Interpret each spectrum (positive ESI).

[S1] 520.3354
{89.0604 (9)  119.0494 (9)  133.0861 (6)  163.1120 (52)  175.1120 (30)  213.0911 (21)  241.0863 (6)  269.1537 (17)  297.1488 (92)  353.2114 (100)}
By mass alone: 163.1120 C11H15O+, 133.0861 C6H13O3+, 89.0604 C4H9O2+. Elutes at 10.5 min.

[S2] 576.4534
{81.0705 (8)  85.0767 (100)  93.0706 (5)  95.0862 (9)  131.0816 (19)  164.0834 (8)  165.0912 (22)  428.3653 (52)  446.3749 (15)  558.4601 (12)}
By mass alone: 131.0816 C5H11N2O2+, 95.0862 C7H11+, 85.0767 C4H9N2+, 81.0705 C6H9+. Elutes at 10.9 min.

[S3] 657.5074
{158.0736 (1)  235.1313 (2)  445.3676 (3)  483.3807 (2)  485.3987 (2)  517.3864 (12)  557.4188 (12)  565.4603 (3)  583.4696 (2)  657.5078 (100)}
Tentative formulas, best first: C39H70NaO6+ (85% of fragment height). Elutes at 11.3 min.

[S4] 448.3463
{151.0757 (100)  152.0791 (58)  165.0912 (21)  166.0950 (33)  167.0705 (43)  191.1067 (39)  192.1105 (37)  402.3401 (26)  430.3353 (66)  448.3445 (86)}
Unassigned. Elutes at 10.6 min.

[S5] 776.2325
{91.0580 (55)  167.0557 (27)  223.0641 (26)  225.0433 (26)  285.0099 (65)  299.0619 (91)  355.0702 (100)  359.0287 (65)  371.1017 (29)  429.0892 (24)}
Likely siloxane background ion. (p = 0.95). Elutes at 11.3 min.

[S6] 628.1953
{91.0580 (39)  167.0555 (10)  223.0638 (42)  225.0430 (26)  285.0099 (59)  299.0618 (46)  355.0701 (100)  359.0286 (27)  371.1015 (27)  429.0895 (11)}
Likely siloxane background ion. (p = 0.95). Elutes at 10.8 min.

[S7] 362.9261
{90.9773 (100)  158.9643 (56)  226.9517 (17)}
Probably not a sample metabolite as such: salt cluster ion, C5H5O10Na6+. (p = 0.94). Elutes at 11.5 min.

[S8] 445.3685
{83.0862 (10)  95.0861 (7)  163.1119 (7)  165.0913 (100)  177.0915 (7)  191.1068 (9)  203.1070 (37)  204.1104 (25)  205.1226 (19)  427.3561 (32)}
C29H49O3+; most likely C29H48O3 as [M+H]+. No structure assigned. Likely class: Prenol lipids. (p = 0.72). Elutes at 10.8 min.
Peak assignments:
  205.1226 C13H17O2+
  203.1070 C13H15O2+
  191.1068 C12H15O2+
  177.0915 C11H13O2+
  165.0913 C10H13O2+
  163.1119 C11H15O+
  95.0861 C7H11+
  83.0862 C6H11+
Ranked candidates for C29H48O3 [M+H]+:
  Cc1c(C)c2c(c(C)c1O)CC(=O)C(C)(CCCC(C)CCCC(C)CCCC(C)C)O2 0.09
  Cc1c(C)c2c(c(C)c1O)CCC(C)(CCCC(C)CCCC(C)CCCC1(C)CO1)O2 (in silico) 0.07
  Cc1c(C)c2c(c(C)c1O)CCC(C)(CCCC(C)CCCC(C)CCC1OC1(C)C)O2 (in silico) 0.03
  something else 0.81

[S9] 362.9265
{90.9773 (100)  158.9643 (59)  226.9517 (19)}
Likely inorganic or metal-containing ion. (p = 0.80). Elutes at 10.6 min.

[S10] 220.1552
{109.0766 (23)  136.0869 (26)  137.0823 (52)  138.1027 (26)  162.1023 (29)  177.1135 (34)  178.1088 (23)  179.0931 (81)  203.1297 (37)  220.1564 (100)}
Tentative composition C11H18N5+. (p = 0.52). Elutes at 11.1 min.
Peak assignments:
  220.1564 C11H18N5+ precursor
  203.1297 C11H15N4+ (loss of NH3)
  178.1088 C8H12N5+ (loss of C3H6)
  162.1023 C9H12N3+ (loss of C2H6N2)
  138.1027 C7H12N3+ (loss of C4H6N2)
  137.0823 C6H9N4+ (loss of C5H9N)
  136.0869 C7H10N3+ (loss of C4H8N2)
  109.0766 C6H9N2+

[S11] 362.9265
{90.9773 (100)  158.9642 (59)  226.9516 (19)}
Likely inorganic or metal-containing ion. (p = 0.80). Elutes at 11.4 min.

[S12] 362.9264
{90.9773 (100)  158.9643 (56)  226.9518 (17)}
Likely inorganic or metal-containing ion. (p = 0.80). Elutes at 11.3 min.

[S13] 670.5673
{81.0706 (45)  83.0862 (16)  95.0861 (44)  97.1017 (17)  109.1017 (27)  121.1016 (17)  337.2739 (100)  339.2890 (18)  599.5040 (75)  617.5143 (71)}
By mass alone: 121.1016 C9H13+, 109.1017 C8H13+, 97.1017 C7H13+, 95.0861 C7H11+, 83.0862 C6H11+, 81.0706 C6H9+. Elutes at 10.9 min.

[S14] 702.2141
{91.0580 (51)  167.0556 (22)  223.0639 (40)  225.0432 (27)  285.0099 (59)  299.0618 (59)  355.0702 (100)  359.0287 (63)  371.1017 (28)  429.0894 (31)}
Likely siloxane background ion. (p = 0.95). Elutes at 11.0 min.

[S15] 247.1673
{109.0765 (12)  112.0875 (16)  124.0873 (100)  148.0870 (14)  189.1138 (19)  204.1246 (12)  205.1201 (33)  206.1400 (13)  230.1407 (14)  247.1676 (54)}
Tentative composition C12H19N6+. (p = 0.75). Elutes at 11.1 min.
Peak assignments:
  247.1676 C12H19N6+ precursor
  230.1407 C12H16N5+ (loss of NH3)
  206.1400 C10H16N5+ (loss of C2H3N)
  205.1201 C9H13N6+ (loss of C3H6)
  204.1246 C10H14N5+ (loss of C2H5N)
  189.1138 C10H13N4+ (loss of C2H6N2)
  148.0870 C8H10N3+ (loss of C4H9N3)
  124.0873 C6H10N3+
  112.0875 C5H10N3+
  109.0765 C6H9N2+

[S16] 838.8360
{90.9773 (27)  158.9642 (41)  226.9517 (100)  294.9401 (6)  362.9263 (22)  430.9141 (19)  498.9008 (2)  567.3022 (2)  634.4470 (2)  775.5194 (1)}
Probably not a sample metabolite as such: salt cluster ion, C12H8O20F6Na11+. This scan alone may not settle the call. (p = 0.77). Elutes at 11.6 min.

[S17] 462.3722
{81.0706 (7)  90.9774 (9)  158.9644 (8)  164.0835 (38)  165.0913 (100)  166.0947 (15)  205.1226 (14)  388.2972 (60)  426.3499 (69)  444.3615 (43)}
By mass alone: 81.0706 C6H9+. Elutes at 10.4 min.

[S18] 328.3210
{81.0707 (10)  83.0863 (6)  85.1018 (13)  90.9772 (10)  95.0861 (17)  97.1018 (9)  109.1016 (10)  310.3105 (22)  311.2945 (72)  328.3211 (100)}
[M+H]+ of C20H41NO2; probably NAE 18:0, CCCCCCCCCCCCCCCCCC(=O)NCCO or a near isomer. Likely class: Organonitrogen compounds. (p = 0.82). Elutes at 10.5 min.
Peak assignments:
  328.3211 C20H42NO2+ precursor
  311.2945 C20H39O2+ (loss of NH3)
  310.3105 C20H40NO+ (loss of H2O)
  109.1016 C8H13+
  97.1018 C7H13+
  95.0861 C7H11+
  85.1018 C6H13+
  83.0863 C6H11+
  81.0707 C6H9+
Ranked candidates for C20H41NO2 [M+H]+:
  NAE 18:0, CCCCCCCCCCCCCCCCCC(=O)NCCO 0.82
  something else 0.18

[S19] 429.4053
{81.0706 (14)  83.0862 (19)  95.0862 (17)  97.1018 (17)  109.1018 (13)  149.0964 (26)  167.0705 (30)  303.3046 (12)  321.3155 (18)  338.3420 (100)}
Tentative composition C25H53N2O3+. This scan alone may not settle the call. (p = 0.76). Elutes at 10.7 min.
Peak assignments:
  338.3420 C22H44NO+ (loss of C3H9NO2)
  321.3155 C22H41O+
  303.3046 C22H39+
  149.0964 C10H13O+
  109.1018 C8H13+
  97.1018 C7H13+
  95.0862 C7H11+
  83.0862 C6H11+
  81.0706 C6H9+

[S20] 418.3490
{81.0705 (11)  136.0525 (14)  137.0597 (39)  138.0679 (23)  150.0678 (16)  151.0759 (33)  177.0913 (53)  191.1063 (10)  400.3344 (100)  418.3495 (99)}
By mass alone: 81.0705 C6H9+. Elutes at 10.6 min.

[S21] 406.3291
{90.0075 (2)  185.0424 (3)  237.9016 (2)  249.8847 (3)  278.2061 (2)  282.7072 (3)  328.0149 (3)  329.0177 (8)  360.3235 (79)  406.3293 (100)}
Tentative composition C23H45NNaO3+. This scan alone may not settle the call. Elutes at 11.5 min.

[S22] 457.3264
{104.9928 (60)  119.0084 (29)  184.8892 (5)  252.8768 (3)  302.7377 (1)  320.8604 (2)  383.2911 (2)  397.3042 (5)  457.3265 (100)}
Tentative formulas, best first: C26H50O2PS+ (63% of fragment height). Elutes at 11.6 min.

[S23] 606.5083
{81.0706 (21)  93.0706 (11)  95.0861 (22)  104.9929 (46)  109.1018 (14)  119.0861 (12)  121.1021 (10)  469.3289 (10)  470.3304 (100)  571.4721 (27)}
Tentative composition C37H68NO5+. Much of the strong signal is not assigned to this ion. Elutes at 11.4 min.

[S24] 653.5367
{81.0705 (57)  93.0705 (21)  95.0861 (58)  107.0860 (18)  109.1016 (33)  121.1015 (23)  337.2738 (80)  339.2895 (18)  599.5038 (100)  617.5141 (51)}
Tentative composition C39H73O7+. Elutes at 10.9 min.
Peak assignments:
  617.5141 C39H69O5+ (loss of 2 H2O)
  599.5038 C39H67O4+ (loss of 3 H2O)
  339.2895 C21H39O3+
  337.2738 C21H37O3+
  121.1015 C9H13+
  109.1016 C8H13+
  107.0860 C8H11+
  95.0861 C7H11+
  93.0705 C7H9+
  81.0705 C6H9+

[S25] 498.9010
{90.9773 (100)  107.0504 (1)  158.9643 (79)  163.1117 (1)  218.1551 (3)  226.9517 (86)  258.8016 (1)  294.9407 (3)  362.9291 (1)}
Probably not a sample metabolite as such: salt cluster ion, C7H3O10F6Na6+. (p = 0.96). Elutes at 11.1 min.

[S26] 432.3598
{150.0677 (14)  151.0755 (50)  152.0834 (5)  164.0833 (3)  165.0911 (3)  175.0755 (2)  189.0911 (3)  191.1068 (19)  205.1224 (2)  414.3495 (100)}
Precursor loses H2O to 414.3495. Tentative formulas, best first: C26H46N3O2+ (100% of fragment height). The first would be C26H45N3O2 as [M+H]+. Under C26H46N3O2+: fragments: 414.3495 C26H44N3O+, 191.1068 C12H15O2+, 151.0755 C9H11O2+. Elutes at 10.7 min.

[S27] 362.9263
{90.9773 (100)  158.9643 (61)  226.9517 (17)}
Probably not a sample metabolite as such: salt cluster ion, C5H5O10Na6+. (p = 0.94). Elutes at 11.5 min.

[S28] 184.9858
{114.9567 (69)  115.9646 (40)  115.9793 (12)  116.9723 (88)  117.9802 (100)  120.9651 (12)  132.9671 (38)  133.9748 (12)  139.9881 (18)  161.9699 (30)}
Likely inorganic or metal-containing ion. (p = 0.80). Elutes at 11.2 min.

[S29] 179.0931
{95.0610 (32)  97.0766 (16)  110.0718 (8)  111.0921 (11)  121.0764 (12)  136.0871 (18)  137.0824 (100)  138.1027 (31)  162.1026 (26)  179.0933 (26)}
C8H11N4O+; most likely C8H10N4O as [M+H]+. No structure assigned. (p = 0.86). Elutes at 11.1 min.
Peak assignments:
  179.0933 C8H11N4O+ precursor
  137.0824 C6H9N4+ (loss of C2H2O)
  136.0871 C7H10N3+ (loss of HNCO)
  121.0764 C7H9N2+ (loss of CH2N2O)
  111.0921 C6H11N2+ (loss of C2N2O)
  110.0718 C5H8N3+ (loss of C3H3NO)
  97.0766 C5H9N2+ (loss of C3H2N2O)
  95.0610 C5H7N2+ (loss of C3H4N2O)

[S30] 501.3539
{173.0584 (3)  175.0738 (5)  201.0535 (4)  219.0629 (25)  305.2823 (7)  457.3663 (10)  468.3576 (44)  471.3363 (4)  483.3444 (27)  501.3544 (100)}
C29H50NaO5+; most likely C29H50O5 as [M+Na]+. No structure assigned. (p = 0.83). Elutes at 10.6 min.
Peak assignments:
  501.3544 C29H50NaO5+ precursor
  483.3444 C29H48NaO4+ (loss of H2O)
  457.3663 C28H50NaO3+ (loss of CO2)
  305.2823 C19H38NaO+
  219.0629 C10H12NaO4+
  201.0535 C10H10NaO3+
  175.0738 C9H12NaO2+
  173.0584 C9H10NaO2+
Ranked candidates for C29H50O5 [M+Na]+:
  CC1=C(C)C2(OO)OC(C)(CCCC(C)CCCC(C)CCCC(C)C)CCC23OC3(C)C1=O 0.30
  CC1=C2CCC(C)(CCCC(C)CCCC(C)CCCC(C)C)OC2(OO)C2(C)OC2(C)C1=O 0.16
  CCCCCCCCCCCCCCCCC1(C)CCC23OC2(C)C(=O)C(C)=C(C)C3(OO)O1 0.05
  CC1=C(C)C2(OO)OC(C)(CCCC(C)CCCC(C)CCCC(C)CO)CCC2=C(C)C1=O (in silico) 0.03
  something else 0.46

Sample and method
MS platform: Q Exactive
Study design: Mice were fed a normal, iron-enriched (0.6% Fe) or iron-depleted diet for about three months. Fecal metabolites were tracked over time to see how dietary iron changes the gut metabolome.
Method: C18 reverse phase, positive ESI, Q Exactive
Run type: blank
Data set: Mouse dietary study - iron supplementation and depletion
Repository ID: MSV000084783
